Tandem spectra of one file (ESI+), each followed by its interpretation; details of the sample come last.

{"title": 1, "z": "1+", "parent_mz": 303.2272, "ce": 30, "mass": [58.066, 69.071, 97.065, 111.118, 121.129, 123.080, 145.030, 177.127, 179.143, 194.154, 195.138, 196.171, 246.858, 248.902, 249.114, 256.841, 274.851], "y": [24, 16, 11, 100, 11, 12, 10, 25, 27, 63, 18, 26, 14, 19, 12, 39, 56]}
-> By mass alone: 97.065 C6H9O+. Retention time: 8.9 min.

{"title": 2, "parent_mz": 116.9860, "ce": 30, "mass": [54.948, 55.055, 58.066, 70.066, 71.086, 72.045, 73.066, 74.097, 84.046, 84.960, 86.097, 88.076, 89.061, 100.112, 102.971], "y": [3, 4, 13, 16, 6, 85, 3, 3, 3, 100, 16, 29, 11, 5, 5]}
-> Mass differences fit CH4O to 84.960. Retention time: 9.0 min.

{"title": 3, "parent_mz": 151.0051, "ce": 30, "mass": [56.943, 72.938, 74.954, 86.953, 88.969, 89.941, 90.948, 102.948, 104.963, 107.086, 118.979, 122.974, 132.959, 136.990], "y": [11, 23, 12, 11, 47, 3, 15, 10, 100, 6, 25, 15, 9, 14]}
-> Likely inorganic or metal-containing ion. Retention time: 9.0 min.

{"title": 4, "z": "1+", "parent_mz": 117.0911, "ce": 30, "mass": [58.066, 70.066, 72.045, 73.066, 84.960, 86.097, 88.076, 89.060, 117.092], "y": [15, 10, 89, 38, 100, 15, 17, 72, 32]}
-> Mass differences fit C2H4 to 89.060. By mass alone: 89.060 C4H9O2+, 88.076 C4H10NO+, 73.066 C4H9O+, 72.045 C3H6NO+, 70.066 C4H8N+. Often a marker: 89.060 (polyethylene glycol unit); isomers are possible. Retention time: 8.9 min.

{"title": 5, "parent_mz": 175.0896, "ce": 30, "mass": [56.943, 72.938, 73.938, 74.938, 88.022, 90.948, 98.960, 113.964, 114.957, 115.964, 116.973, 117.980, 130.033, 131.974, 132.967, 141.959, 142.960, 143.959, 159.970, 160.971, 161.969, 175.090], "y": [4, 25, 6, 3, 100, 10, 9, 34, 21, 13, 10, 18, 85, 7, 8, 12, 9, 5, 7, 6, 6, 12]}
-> Mass differences fit C2H7N to 130.033. Main product ions: 130.033 C5H8NOS+, 88.022 C3H6NS+. [M+H]+ of C7H14N2OS; best candidate, uncertain: N,N-dimethylmorpholine-4-carbothioamide, CN(C)C(=S)N1CCOCC1. Retention time: 9.0 min.
Chance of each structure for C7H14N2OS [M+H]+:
- 0.54 N,N-dimethylmorpholine-4-carbothioamide, CN(C)C(=S)N1CCOCC1
- 0.46 not listed

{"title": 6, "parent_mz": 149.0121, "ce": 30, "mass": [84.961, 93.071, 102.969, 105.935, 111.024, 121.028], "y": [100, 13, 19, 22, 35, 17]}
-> Likely inorganic or metal-containing ion. A better scan would help confirm this. Retention time: 8.9 min.

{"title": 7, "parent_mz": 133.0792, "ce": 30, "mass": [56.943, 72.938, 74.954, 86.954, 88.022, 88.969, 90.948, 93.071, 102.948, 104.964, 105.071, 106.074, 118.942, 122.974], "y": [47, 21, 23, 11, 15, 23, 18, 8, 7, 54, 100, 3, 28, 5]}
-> Mass differences fit C2H7N to 88.022. Ion formula probably C5H13N2S+. Some main peaks are unassigned, so the spectrum may be mixed. Retention time: 8.9 min.

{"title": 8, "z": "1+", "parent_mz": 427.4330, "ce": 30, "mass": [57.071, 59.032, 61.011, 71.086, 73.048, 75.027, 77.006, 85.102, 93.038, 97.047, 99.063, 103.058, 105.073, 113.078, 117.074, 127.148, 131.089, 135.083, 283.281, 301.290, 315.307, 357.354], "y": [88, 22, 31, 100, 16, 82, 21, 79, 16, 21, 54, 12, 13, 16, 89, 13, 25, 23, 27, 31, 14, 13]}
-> By mass alone: 85.102 C6H13+, 71.086 C5H11+. Retention time: 9.0 min.

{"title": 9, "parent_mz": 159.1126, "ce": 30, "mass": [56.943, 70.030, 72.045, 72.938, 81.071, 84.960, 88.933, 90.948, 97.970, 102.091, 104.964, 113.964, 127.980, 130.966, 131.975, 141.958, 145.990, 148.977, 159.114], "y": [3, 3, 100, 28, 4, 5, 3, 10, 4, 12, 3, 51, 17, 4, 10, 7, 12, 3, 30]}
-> Fragment formulas: 102.091 C5H12NO+, 81.071 C6H9+, 72.045 C3H6NO+. Ion C7H15N2O2+, likely [M+H]+ of C7H14N2O2; structure open. Retention time: 9.0 min.
Chance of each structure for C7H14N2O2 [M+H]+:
- 0.10 N,N-dimethylmorpholine-4-carboxamide, CN(C)C(=O)N1CCOCC1
- 0.90 not listed

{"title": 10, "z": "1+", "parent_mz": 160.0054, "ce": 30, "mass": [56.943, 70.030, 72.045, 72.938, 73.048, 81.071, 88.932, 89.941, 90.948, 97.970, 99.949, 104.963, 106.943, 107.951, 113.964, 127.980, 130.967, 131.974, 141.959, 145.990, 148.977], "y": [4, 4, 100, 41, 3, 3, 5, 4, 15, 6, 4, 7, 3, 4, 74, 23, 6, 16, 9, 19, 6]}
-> Likely inorganic or metal-containing ion. Retention time: 8.9 min.

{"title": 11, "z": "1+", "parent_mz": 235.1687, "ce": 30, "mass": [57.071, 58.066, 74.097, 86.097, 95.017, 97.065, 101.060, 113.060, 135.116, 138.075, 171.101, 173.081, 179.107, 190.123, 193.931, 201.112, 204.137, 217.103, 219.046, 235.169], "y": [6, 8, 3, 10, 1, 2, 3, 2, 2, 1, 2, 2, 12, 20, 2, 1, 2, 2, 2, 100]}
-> Mass differences fit C4H8 to 179.107. By mass alone: 113.060 C6H9O2+, 101.060 C5H9O2+, 97.065 C6H9O+, 74.097 C4H12N+, 57.071 C4H9+. Retention time: 8.9 min.

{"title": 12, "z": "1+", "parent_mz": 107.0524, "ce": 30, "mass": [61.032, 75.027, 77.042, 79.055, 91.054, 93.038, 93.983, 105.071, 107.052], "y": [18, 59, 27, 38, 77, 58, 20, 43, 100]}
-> Mass differences fit CH2O to 77.042, CH4O to 75.027. Main product ions: 93.038 C3H9OS+, 77.042 C3H9S+, 75.027 C3H7S+. Ion C4H11OS+, likely [M+H]+ of C4H10OS; structure open. Retention time: 8.9 min.

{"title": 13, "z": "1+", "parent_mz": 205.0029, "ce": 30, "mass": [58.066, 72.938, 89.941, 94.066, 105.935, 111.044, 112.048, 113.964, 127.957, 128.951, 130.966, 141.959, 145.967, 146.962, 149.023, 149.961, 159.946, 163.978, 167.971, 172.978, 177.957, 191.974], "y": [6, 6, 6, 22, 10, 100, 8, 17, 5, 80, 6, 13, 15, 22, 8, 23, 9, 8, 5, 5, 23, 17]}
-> Likely inorganic or metal-containing ion. Retention time: 9.0 min.

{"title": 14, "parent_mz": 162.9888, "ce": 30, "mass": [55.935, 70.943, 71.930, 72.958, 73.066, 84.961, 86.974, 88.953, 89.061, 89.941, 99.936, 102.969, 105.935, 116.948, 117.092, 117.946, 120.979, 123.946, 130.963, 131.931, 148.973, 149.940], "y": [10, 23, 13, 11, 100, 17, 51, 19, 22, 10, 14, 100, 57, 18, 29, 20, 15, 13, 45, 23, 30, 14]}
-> Likely inorganic or metal-containing ion. The spectrum may be mixed. Retention time: 9.0 min.

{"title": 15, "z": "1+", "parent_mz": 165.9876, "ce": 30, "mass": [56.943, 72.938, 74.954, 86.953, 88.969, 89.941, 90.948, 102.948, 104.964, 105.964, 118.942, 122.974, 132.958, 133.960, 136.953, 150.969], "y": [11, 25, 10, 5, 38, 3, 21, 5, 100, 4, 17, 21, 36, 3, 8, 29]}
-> Likely inorganic or metal-containing ion. Retention time: 8.9 min.

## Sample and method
Sample origin: Homo sapiens
Acquired on: Agilent 6545 QTOF
Genotype: control (empty vector)
Material: breast cancer cells
Extract: 80% methanol
Strain: MDA-MB-231
Sample: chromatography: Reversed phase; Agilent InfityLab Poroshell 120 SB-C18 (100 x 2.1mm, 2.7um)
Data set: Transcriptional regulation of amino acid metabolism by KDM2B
